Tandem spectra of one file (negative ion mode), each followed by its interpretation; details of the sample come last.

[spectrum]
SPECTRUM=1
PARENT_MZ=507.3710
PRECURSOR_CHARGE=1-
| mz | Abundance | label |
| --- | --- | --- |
| 118.1357 | 97 |  |
| 181.1597 | 210 | C12H21O- |
| 225.1496 | 757 | C13H21O3- |
| 255.2335 | 999 | C16H31O2- |
| 419.9689 | 107 |  |
| 435.1556 | 158 |  |
| 453.3473 | 117 |  |
Annotation: Best ion formula, uncertain: C30H51O6-. RT = 6.5 min

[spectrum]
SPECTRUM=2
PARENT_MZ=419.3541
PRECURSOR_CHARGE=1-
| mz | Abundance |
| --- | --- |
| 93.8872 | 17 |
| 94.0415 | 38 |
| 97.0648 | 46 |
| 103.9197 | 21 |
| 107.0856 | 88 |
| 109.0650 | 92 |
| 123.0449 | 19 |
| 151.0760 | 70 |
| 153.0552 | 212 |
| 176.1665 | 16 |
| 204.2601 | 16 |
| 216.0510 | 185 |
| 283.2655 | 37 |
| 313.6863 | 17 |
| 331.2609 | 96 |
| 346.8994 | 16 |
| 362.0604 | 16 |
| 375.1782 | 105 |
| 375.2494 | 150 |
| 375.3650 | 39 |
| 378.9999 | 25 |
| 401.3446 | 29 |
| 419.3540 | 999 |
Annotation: Mass differences fit H2O to 401.3446, CO2 to 375.3650. Fragments with one fitting formula: 94.0415 C4H4N3-. RT = 7.4 min

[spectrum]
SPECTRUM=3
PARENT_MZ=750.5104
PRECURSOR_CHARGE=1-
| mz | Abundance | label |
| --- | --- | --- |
| 60.9281 | 141 |  |
| 78.9583 | 98 |  |
| 100.0747 | 48 |  |
| 168.0431 | 61 | C4H11NO4P- |
| 207.8874 | 53 |  |
| 224.0693 | 70 | C7H15NO5P- |
| 263.2019 | 266 | C17H27O2- |
| 265.2181 | 999 | C17H29O2- |
| 265.2476 | 94 |  |
| 277.2180 | 810 | C18H29O2- |
| 279.2336 | 326 | C18H31O2- |
| 421.4056 | 53 | C28H53O2- |
| 533.6407 | 53 |  |
| 552.8363 | 55 |  |
| 702.0206 | 72 |  |
Annotation: Likely formula C42H74NO8P ([M-H]-, ion C42H73NO8P-). Likely class: Glycerophospholipids. A better scan would help confirm this. RT = 8.2 min

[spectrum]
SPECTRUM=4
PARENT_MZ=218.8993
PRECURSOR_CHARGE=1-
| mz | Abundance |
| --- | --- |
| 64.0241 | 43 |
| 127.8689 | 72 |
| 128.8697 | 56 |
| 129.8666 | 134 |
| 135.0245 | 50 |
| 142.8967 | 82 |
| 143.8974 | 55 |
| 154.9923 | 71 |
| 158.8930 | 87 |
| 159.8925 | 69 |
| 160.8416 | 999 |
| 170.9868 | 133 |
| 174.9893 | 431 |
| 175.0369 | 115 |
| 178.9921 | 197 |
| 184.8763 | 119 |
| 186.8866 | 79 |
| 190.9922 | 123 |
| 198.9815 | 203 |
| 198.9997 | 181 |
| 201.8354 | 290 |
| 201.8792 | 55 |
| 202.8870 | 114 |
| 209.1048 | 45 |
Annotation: Likely inorganic or metal-containing ion. RT = 7.0 min

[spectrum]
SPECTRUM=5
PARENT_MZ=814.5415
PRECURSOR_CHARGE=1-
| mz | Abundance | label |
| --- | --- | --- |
| 59.0127 | 42 |  |
| 60.8884 | 96 |  |
| 78.9580 | 176 |  |
| 133.9034 | 37 |  |
| 168.0429 | 108 | C4H11NO4P- |
| 215.1614 | 545 |  |
| 220.2010 | 32 |  |
| 224.0696 | 83 | C7H15NO5P- |
| 277.2177 | 999 | C18H29O2- |
| 285.2590 | 83 | C21H33- |
| 303.2339 | 121 | C20H31O2- |
| 329.2490 | 948 | C22H33O2- |
| 440.2581 | 39 |  |
| 776.1375 | 43 |  |
Annotation: Best ion formula, uncertain: C47H77NO8P-. This ion alone may not settle the call. RT = 8.6 min

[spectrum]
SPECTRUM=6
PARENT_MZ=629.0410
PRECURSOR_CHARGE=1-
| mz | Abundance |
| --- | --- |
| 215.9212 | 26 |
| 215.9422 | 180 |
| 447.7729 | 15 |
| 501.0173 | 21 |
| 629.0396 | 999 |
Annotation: Likely inorganic or metal-containing ion. RT = 6.5 min

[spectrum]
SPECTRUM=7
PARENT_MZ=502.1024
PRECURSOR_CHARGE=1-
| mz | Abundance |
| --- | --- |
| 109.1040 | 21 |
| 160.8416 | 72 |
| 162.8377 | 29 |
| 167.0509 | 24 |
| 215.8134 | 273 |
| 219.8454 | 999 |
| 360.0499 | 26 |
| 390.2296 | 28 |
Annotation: Likely inorganic or metal-containing ion. RT = 6.1 min

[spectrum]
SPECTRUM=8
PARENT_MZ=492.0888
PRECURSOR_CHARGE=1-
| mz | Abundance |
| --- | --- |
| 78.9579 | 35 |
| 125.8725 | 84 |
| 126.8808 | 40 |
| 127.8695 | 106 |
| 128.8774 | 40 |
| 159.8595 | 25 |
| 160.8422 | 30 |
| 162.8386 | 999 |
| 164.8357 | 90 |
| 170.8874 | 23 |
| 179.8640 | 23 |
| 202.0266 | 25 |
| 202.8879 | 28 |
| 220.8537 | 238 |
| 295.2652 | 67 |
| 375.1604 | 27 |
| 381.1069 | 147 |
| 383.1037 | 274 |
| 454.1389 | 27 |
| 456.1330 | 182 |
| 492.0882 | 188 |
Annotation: Likely inorganic or metal-containing ion. The spectrum may be mixed. RT = 4.7 min

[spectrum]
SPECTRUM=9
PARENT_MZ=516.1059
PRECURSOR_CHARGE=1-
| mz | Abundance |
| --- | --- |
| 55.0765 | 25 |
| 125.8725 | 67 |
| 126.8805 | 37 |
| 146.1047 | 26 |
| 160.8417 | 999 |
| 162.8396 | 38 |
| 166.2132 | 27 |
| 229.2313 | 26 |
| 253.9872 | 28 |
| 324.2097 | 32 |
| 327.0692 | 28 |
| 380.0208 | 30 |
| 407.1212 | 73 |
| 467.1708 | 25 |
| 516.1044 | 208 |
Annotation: Likely inorganic or metal-containing ion. RT = 5.3 min

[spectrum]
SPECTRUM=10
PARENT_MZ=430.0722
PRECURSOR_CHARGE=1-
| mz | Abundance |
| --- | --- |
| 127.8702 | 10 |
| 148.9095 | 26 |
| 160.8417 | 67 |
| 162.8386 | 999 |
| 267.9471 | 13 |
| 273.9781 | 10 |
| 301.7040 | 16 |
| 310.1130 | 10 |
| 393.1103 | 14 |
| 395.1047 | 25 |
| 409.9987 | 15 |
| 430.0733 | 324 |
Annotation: Likely inorganic or metal-containing ion. RT = 5.4 min

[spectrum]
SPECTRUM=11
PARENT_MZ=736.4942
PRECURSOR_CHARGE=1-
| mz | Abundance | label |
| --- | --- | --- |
| 60.9271 | 83 |  |
| 60.9304 | 89 |  |
| 78.9579 | 57 |  |
| 115.0207 | 40 |  |
| 152.9951 | 117 |  |
| 179.8046 | 42 |  |
| 227.1072 | 44 | C8H20O5P- |
| 265.1846 | 39 |  |
| 275.2024 | 113 | C18H27O2- |
| 279.2339 | 155 | C18H31O2- |
| 281.2490 | 999 | C18H33O2- |
| 463.1761 | 45 |  |
| 701.5977 | 55 |  |
Annotation: Probably PE 36:5, C41H72NO8P, as [M-H]-. RT = 7.4 min

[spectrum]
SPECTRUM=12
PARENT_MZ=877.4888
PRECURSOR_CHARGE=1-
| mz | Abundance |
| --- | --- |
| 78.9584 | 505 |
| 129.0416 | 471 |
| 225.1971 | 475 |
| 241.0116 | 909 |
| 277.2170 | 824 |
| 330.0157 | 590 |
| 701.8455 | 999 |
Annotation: Best ion formula, uncertain: C47H74O13P-. A better scan would help confirm this. RT = 7.2 min

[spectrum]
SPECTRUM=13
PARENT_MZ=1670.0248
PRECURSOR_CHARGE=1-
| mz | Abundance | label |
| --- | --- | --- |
| 133.7356 | 106 |  |
| 140.0119 | 132 | C2H7NO4P- |
| 169.6488 | 110 |  |
| 196.0383 | 137 | C5H11NO5P- |
| 229.1954 | 143 |  |
| 283.2431 | 565 | C21H31- |
| 327.2338 | 999 |  |
| 338.2330 | 132 |  |
| 524.2766 | 133 |  |
| 702.6851 | 212 |  |
Annotation: Probably PE 44:12, C49H74NO8P, as [2M-H]-. This ion alone may not settle the call. RT = 8.6 min

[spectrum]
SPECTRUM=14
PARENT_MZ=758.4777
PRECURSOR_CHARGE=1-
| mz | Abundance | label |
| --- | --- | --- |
| 60.9352 | 207 |  |
| 77.9415 | 106 |  |
| 78.9585 | 103 | O3P- |
| 231.2123 | 109 | C17H27- |
| 275.2022 | 999 | C18H27O2- |
| 295.7565 | 158 |  |
| 328.0165 | 133 | C16H9O6P-• |
| 341.9621 | 153 |  |
| 389.0642 | 121 |  |
| 710.2349 | 325 |  |
Annotation: Probably PE 38:8, C43H70NO8P, as [M-H]-. RT = 6.7 min

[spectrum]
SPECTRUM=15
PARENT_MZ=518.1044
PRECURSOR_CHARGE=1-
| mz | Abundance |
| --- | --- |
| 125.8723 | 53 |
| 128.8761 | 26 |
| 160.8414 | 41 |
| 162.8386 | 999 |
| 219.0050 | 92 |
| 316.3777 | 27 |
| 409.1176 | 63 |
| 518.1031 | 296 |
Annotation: Likely inorganic or metal-containing ion. RT = 5.3 min

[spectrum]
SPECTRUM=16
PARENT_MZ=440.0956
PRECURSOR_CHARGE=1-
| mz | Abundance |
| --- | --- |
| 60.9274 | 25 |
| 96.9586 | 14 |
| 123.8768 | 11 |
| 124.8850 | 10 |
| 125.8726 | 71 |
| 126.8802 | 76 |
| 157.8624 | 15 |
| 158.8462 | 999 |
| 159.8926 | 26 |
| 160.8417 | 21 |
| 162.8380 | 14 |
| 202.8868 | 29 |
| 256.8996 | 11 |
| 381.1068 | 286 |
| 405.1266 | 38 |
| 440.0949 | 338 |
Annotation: Likely inorganic or metal-containing ion. RT = 6.0 min

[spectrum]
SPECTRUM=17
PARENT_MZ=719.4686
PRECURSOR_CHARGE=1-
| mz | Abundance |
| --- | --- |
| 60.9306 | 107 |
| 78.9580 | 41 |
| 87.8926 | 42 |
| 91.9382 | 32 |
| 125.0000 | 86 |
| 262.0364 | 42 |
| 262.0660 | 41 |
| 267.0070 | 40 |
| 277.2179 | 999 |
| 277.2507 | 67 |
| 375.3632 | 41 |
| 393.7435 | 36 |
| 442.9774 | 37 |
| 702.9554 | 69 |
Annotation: Formula candidates: C36H67N2O12- (60% of fragment height). RT = 8.0 min

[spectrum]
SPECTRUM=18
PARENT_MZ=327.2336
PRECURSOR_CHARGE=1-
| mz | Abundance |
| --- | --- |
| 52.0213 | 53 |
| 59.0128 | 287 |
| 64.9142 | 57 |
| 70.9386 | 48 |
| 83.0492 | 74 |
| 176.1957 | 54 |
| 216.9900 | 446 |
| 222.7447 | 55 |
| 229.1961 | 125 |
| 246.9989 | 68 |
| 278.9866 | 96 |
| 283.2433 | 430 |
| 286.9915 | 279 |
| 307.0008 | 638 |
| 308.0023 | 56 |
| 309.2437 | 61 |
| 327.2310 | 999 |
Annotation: Composition C22H31O2-; not identified further. May be an in-source fragment. RT = 8.6 min

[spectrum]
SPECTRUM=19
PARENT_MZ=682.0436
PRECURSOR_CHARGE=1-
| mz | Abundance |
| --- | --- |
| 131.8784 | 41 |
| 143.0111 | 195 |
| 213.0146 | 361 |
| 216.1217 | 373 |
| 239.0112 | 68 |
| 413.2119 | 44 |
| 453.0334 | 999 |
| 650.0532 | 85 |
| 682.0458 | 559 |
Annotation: Not annotated. RT = 4.6 min

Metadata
Organism: Danio rerio
Instrument: Thermo Q Exactive HF-X Orbitrap
Preparation in this study: Whole zebrafish (4 weeks) homogenized in MTBE/methanol/water; upper phase dried, reconstituted in IPA. Reversed-phase C18 UPLC, Q Exactive, positive/negative switching, data-dependent MS/MS; LipidSearch.
Genotype: wild type
Material: muscle
Method: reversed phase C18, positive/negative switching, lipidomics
Time: 4 weeks
Sample: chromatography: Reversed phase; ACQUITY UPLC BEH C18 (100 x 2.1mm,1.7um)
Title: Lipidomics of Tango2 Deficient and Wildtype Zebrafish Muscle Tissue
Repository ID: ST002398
